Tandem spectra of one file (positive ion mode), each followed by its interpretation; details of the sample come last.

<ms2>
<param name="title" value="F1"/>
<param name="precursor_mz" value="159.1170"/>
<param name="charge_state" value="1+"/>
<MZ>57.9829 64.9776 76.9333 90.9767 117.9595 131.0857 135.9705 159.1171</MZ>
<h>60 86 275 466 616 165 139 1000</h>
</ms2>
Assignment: Ion formula probably C12H15+. Possibly formed in the source. RT = 8.4 min

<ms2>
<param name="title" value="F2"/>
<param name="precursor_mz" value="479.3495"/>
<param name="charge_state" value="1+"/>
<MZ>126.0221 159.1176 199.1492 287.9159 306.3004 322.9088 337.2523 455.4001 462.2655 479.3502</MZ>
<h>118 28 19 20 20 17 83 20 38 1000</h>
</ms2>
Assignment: Composition C30H48NaO3+; not identified further. This ion alone may not settle the call. RT = 7.3 min

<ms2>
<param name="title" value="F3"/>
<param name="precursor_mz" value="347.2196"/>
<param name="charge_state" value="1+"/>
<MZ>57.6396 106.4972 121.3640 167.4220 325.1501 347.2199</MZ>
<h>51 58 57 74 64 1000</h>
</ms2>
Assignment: Composition C19H32NaO4+; not identified further. This ion alone may not settle the call. RT = 6.8 min

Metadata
Sample origin: Mus musculus
Instrument: Q Exactive
Social defeat: SHC
Time: day 62
Latitude and longitude as deposited: 40.10 N, 107.25 W
Method: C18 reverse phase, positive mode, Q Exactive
Setting: chronic disruption of rhythms
Treatment: vehicle (borate-buffered saline)
Material: feces
Strain: C57BL/6N
Project: ONR Primary - Stool
Keywords: GNPS, stool, sleep, metabolomics
